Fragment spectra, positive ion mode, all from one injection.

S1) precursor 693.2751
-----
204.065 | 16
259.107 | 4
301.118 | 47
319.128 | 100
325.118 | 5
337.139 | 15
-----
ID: C35H41N4O11+; most likely C35H40N4O11 as [M+H]+. No structure assigned. Likely class: Tetrapyrroles and derivatives. Estimated probability 0.74. It comes off at 285 s.
Structure candidates for C35H40N4O11 [M+H]+, most likely first: COC(=O)C1C(=O)c2c([nH]c(Cc3[nH]c(C=O)c(C)c3CCO)c2C)C1c1[nH]c(C=C2NC(=O)C(C(O)CO)=C2CO)c(C)c1CCC(=O)O (in silico): 0.11 | something else: 0.89

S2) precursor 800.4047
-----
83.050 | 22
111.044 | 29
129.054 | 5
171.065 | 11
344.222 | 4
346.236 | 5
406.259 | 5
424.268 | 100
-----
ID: C39H62NO16+; most likely C39H61NO16 as [M+H]+. No structure assigned. Estimated probability 0.83. It comes off at 294 s.

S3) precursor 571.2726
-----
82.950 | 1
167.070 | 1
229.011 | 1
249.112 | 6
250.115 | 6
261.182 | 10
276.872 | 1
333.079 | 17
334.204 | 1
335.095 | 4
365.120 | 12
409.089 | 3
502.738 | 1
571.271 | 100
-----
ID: Best ion formula, uncertain: C26H44NaO12+. Estimated probability 0.84. It comes off at 285 s.

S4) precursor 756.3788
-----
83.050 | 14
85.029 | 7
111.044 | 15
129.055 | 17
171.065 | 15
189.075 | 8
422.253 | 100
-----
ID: Best ion formula, uncertain: C37H58NO15+. Estimated probability 0.60. It comes off at 278 s.

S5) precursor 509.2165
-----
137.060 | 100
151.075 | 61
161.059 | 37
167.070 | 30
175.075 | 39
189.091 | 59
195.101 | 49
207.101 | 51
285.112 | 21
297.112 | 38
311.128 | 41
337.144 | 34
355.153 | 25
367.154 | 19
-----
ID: C29H33O8+; most likely C29H32O8 as [M+H]+. No structure assigned. Estimated probability 0.85. It comes off at 281 s.

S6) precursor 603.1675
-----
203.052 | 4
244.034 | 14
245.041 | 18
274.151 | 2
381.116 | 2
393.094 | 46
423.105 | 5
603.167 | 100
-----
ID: Precursor loses C6H12O6 to 423.105. Best ion formula, uncertain: C27H32NaO14+. Estimated probability 0.88. It comes off at 287 s.

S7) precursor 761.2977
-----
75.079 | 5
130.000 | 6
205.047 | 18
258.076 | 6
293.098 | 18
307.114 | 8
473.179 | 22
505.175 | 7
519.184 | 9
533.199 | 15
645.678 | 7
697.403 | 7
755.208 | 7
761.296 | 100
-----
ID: Best ion formula, uncertain: C36H50NaO16+. Estimated probability 0.54. It comes off at 299 s.

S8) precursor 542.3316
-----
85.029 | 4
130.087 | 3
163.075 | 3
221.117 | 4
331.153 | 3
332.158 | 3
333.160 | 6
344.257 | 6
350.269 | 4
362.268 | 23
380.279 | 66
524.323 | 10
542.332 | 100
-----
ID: Precursor loses H2O to 524.323, C6H10O5 to 380.279, C6H12O6 to 362.268. Best ion formula, uncertain: C28H48NO9+. Estimated probability 0.81. It comes off at 278 s.

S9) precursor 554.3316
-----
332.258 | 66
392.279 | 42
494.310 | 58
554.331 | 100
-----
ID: Precursor loses C2H4O2 to 494.310, C6H10O5 to 392.279. Tentative formulas, best first: C29H48NO9+, score 0.84. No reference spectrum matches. It comes off at 289 s.

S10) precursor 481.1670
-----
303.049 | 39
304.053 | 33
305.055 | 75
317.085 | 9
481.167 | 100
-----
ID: The ion is C21H30NaO11+. This scan alone may not settle the call. It comes off at 295 s.

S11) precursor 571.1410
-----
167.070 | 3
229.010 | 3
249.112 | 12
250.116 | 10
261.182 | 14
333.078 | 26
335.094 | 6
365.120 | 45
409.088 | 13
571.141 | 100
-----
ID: Precursor loses C6H10O5 to 409.088. Best ion formula, uncertain: C26H28NaO13+. Estimated probability 0.73. It comes off at 285 s.

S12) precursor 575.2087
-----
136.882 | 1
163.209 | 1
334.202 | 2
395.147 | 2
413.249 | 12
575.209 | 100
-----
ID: Precursor loses C6H12O6 to 395.147. The ion is C27H36NaO12+. This scan alone may not settle the call. It comes off at 280 s.

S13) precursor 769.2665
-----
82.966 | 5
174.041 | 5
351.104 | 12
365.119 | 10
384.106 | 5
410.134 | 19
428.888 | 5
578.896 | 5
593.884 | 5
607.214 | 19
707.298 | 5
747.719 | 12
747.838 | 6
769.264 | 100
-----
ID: Precursor loses C6H10O5 to 607.214. Tentatively COc1cc(C2OC(c3cc(OC)c(OC(CO)C(O)c4ccc(OC5OC(CO)C(O)C(O)C5O)c(OC)c4)c(OC)c3)C3COCC23)ccc1O or a related isomer (C37H46O16, [M+Na]+). This scan alone may not settle the call. Estimated probability 0.51. It comes off at 298 s.

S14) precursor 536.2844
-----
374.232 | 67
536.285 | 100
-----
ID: Precursor loses C6H10O5 to 374.232. Best ion formula, uncertain: C28H42NO9+. This ion alone may not settle the call. Estimated probability 0.53. It comes off at 279 s.

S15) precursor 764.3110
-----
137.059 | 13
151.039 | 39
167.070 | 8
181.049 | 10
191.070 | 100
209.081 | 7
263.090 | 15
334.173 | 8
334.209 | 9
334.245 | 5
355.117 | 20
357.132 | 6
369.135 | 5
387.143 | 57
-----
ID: Tentatively COc1cc(C2OC(c3cc(OC)c(OC(CO)C(O)c4ccc(OC5OC(CO)C(O)C(O)C5O)c(OC)c4)c(OC)c3)C3COCC23)ccc1O or a related isomer (C37H46O16, [M+NH4]+). Likely class: Lignan glycosides. Estimated probability 0.52. It comes off at 298 s.

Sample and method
Species: Tilia americana
Acquired on: Orbitrap Fusion
Setting: botanical garden, adult live plants
Material: stem
Study: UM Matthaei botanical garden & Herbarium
